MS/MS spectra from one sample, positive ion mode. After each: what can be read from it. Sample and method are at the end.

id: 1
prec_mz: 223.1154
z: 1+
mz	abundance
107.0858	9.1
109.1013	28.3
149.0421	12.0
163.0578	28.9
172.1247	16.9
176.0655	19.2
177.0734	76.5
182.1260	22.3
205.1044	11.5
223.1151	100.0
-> C13H19OS+; most likely C13H18OS as [M+H]+. No structure assigned. Confidence 0.80. Retention time: 474 s.
Fragment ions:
  m/z 107.0858 C8H11+ loss of C5H8OS
  m/z 109.1013 C8H13+ loss of C5H6OS
  m/z 149.0421 C9H9S+ loss of C4H10O
  m/z 163.0578 C10H11S+ loss of C3H8O
  m/z 172.1247 C13H16+•
  m/z 176.0655 C11H12S+•
  m/z 177.0734 C11H13S+ loss of C2H6O
  m/z 205.1044 C13H17S+ loss of H2O
  m/z 223.1151 C13H19OS+ precursor

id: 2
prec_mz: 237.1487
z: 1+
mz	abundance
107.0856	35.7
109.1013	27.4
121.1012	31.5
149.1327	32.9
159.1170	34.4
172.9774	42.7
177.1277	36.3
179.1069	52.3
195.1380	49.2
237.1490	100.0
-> C14H21O3+; most likely C14H20O3 as [M+H]+. No structure assigned. Confidence 0.76. Retention time: 498 s.
Fragment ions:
  m/z 107.0856 C8H11+ loss of C6H10O3
  m/z 109.1013 C8H13+ loss of C6H8O3
  m/z 121.1012 C9H13+ loss of C5H8O3
  m/z 149.1327 C11H17+ loss of C3H4O3
  m/z 159.1170 C12H15+ loss of C2H6O3
  m/z 177.1277 C12H17O+ loss of C2H4O2
  m/z 179.1069 C11H15O2+ loss of C3H6O
  m/z 195.1380 C12H19O2+ loss of C2H2O
  m/z 237.1490 C14H21O3+ precursor

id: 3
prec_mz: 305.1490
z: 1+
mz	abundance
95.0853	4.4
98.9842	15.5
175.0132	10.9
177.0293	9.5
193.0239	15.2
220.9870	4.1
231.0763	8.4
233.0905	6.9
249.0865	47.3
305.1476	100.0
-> C12H27NaO5P+; most likely C12H27O5P as [M+Na]+. No structure assigned. Confidence 0.81. Retention time: 497 s.
Candidates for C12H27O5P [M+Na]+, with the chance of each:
  dibutyl 3-hydroxybutyl phosphate, CCCCOP(=O)(OCCCC)OCCC(C)O: 18%
  CC(C)COP(=O)(OCC(C)C)OCC(C)(C)O (in silico): 7%
  CC(C)COP(=O)(OCC(C)C)OCC(C)CO (in silico): 3%
  not listed: 72%
Fragment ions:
  m/z 95.0853 C7H11+
  m/z 175.0132 C4H9NaO4P+ loss of C8H18O
  m/z 177.0293 C4H11NaO4P+ loss of C8H16O
  m/z 193.0239 C4H11NaO5P+ loss of C8H16
  m/z 231.0763 C8H17NaO4P+ loss of C4H10O
  m/z 249.0865 C8H19NaO5P+ loss of C4H8
  m/z 305.1476 C12H27NaO5P+ precursor

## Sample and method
Source given for the study: environmental samples
Mass spectrometer: Q Exactive
Material: aerosol filter extract
Study: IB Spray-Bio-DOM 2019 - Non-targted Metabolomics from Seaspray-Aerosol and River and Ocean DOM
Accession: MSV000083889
